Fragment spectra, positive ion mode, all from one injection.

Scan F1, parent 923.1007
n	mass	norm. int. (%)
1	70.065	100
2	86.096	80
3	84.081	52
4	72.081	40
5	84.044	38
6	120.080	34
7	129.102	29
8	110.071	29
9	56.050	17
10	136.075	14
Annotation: Small ions: 136.075 C8H10NO+, 129.102 C6H13N2O+, 120.080 C8H10N+, 110.071 C5H8N3+, 86.096 C5H12N+, 84.081 C5H10N+, 84.044 C4H6NO+, 72.081 C4H10N+, 70.065 C4H8N+, 56.050 C3H6N+. Possible markers: 120.080 (phenylalanine immonium), 110.071 (histidine immonium), 86.096 (leucine or isoleucine immonium). Formula: undetermined. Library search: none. Retention time: 305 s.

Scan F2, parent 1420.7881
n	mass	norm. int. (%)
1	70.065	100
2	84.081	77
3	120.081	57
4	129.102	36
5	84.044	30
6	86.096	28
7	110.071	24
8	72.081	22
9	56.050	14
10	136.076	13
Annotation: Small ions: 136.076 C8H10NO+, 129.102 C6H13N2O+, 120.081 C8H10N+, 110.071 C5H8N3+, 86.096 C5H12N+, 84.081 C5H10N+, 84.044 C4H6NO+, 72.081 C4H10N+, 70.065 C4H8N+, 56.050 C3H6N+. Possible markers: 120.081 (phenylalanine immonium), 110.071 (histidine immonium), 86.096 (leucine or isoleucine immonium). Formula: undetermined. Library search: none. Retention time: 298 s.

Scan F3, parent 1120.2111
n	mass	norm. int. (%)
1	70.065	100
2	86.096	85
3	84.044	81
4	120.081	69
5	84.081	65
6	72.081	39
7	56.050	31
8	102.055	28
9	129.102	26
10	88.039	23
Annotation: Small ions: 129.102 C6H13N2O+, 120.081 C8H10N+, 102.055 C4H8NO2+, 88.039 C3H6NO2+, 86.096 C5H12N+, 84.081 C5H10N+, 84.044 C4H6NO+, 72.081 C4H10N+, 70.065 C4H8N+, 56.050 C3H6N+. Possible markers: 120.081 (phenylalanine immonium), 86.096 (leucine or isoleucine immonium), 84.081 (lysine or pipecolate immonium). Formula: undetermined. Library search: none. Retention time: 312 s.

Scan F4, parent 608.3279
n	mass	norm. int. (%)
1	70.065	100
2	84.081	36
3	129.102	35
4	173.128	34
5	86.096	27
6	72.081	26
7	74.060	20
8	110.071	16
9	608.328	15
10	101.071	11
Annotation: Small ions: 173.128 C8H17N2O2+, 129.102 C6H13N2O+, 110.071 C5H8N3+, 101.071 C4H9N2O+, 86.096 C5H12N+, 84.081 C5H10N+, 74.060 C3H8NO+, 72.081 C4H10N+, 70.065 C4H8N+. Possible markers: 110.071 (histidine immonium), 86.096 (leucine or isoleucine immonium), 84.081 (lysine or pipecolate immonium). Ranked ion formulas (unconfirmed): C29H46N5O9+ (score 0.11, explains 90%). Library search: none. Retention time: 219 s.

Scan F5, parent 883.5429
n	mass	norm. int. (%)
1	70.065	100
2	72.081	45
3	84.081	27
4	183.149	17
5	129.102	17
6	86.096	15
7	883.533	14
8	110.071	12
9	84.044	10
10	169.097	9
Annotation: C40H72N11O11+; most likely C40H71N11O11 as [M+H]+. No structure assigned. Likely class: Polypeptides. The selected precursor is its M+1 isotope peak. Confidence 0.87. Retention time: 228 s.

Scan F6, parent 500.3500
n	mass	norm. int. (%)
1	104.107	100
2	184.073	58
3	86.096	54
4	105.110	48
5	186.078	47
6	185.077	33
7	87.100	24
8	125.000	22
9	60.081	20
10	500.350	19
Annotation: Small ions: 104.107 C5H14NO+, 86.096 C5H12N+, 60.081 C3H10N+. Possible markers: 104.107 (choline). Formula: undetermined. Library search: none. Retention time: 456 s.

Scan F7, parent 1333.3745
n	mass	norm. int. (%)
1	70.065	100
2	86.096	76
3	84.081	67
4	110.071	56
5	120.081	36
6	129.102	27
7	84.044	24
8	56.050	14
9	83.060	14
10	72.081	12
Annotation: Small ions: 129.102 C6H13N2O+, 120.081 C8H10N+, 110.071 C5H8N3+, 86.096 C5H12N+, 84.081 C5H10N+, 84.044 C4H6NO+, 83.060 C4H7N2+, 72.081 C4H10N+, 70.065 C4H8N+, 56.050 C3H6N+. Possible markers: 120.081 (phenylalanine immonium), 110.071 (histidine immonium), 86.096 (leucine or isoleucine immonium). Formula: undetermined. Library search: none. Retention time: 284 s.

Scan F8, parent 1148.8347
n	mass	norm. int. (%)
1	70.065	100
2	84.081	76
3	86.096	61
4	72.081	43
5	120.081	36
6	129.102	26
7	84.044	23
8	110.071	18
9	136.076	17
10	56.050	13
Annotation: Small ions: 136.076 C8H10NO+, 129.102 C6H13N2O+, 120.081 C8H10N+, 110.071 C5H8N3+, 86.096 C5H12N+, 84.081 C5H10N+, 84.044 C4H6NO+, 72.081 C4H10N+, 70.065 C4H8N+, 56.050 C3H6N+. Possible markers: 136.076 (tyrosine immonium), 120.081 (phenylalanine immonium), 110.071 (histidine immonium). Formula: undetermined. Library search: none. Retention time: 295 s.

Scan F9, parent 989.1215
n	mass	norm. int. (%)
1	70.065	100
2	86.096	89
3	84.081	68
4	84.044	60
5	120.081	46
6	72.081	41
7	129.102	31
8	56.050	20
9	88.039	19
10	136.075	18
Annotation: Small ions: 136.075 C8H10NO+, 129.102 C6H13N2O+, 120.081 C8H10N+, 88.039 C3H6NO2+, 86.096 C5H12N+, 84.081 C5H10N+, 84.044 C4H6NO+, 72.081 C4H10N+, 70.065 C4H8N+, 56.050 C3H6N+. Possible markers: 136.075 (tyrosine immonium), 120.081 (phenylalanine immonium), 86.096 (leucine or isoleucine immonium). Formula: undetermined. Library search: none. Retention time: 308 s.

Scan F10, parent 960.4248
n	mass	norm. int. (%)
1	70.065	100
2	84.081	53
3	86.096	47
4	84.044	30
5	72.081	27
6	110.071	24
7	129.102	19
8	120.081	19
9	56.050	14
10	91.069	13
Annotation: Small ions: 129.102 C6H13N2O+, 120.081 C8H10N+, 110.071 C5H8N3+, 86.096 C5H12N+, 84.081 C5H10N+, 84.044 C4H6NO+, 72.081 C4H10N+, 70.065 C4H8N+, 56.050 C3H6N+. Possible markers: 120.081 (phenylalanine immonium), 110.071 (histidine immonium), 86.096 (leucine or isoleucine immonium). Formula: undetermined. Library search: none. Retention time: 305 s.

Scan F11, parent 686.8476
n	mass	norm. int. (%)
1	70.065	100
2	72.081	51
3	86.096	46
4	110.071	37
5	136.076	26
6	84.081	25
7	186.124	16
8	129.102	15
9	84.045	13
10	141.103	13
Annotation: Small ions: 141.103 C7H13N2O+, 136.076 C8H10NO+, 129.102 C6H13N2O+, 110.071 C5H8N3+, 86.096 C5H12N+, 84.081 C5H10N+, 84.045 C4H6NO+, 72.081 C4H10N+, 70.065 C4H8N+. Possible markers: 136.076 (tyrosine immonium), 110.071 (histidine immonium), 86.096 (leucine or isoleucine immonium). Formula: undetermined. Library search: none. Retention time: 253 s.

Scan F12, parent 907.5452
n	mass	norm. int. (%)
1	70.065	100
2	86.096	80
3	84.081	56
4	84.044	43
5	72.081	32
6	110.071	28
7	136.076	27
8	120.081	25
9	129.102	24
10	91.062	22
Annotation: Small ions: 136.076 C8H10NO+, 129.102 C6H13N2O+, 120.081 C8H10N+, 110.071 C5H8N3+, 86.096 C5H12N+, 84.081 C5H10N+, 84.044 C4H6NO+, 72.081 C4H10N+, 70.065 C4H8N+. Possible markers: 136.076 (tyrosine immonium), 120.081 (phenylalanine immonium), 110.071 (histidine immonium). Formula: undetermined. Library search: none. Retention time: 304 s.

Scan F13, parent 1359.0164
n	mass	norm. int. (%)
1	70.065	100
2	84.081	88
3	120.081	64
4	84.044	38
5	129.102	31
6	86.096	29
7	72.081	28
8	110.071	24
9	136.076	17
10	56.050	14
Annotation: Small ions: 136.076 C8H10NO+, 129.102 C6H13N2O+, 120.081 C8H10N+, 110.071 C5H8N3+, 86.096 C5H12N+, 84.081 C5H10N+, 84.044 C4H6NO+, 72.081 C4H10N+, 70.065 C4H8N+, 56.050 C3H6N+. Possible markers: 136.076 (tyrosine immonium), 120.081 (phenylalanine immonium), 110.071 (histidine immonium). Formula: undetermined. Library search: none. Retention time: 297 s.

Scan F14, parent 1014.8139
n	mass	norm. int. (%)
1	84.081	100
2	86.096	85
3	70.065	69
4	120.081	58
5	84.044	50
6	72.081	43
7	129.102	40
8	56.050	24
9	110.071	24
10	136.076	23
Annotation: Small ions: 136.076 C8H10NO+, 129.102 C6H13N2O+, 120.081 C8H10N+, 110.071 C5H8N3+, 86.096 C5H12N+, 84.081 C5H10N+, 84.044 C4H6NO+, 72.081 C4H10N+, 70.065 C4H8N+, 56.050 C3H6N+. Possible markers: 136.076 (tyrosine immonium), 120.081 (phenylalanine immonium), 110.071 (histidine immonium). Formula: undetermined. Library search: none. Retention time: 321 s.

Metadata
Organism or sample type: Mus musculus
Mass spectrometer: Q Exactive
Preparation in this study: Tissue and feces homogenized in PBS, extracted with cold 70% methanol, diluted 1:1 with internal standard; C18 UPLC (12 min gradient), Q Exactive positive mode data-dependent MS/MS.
Sample: genotype: wild type; extract: 70% methanol; material: cecum
Title: BAAT knockout mouse metabolome
Tags: Mouse, bile acid, BAAT
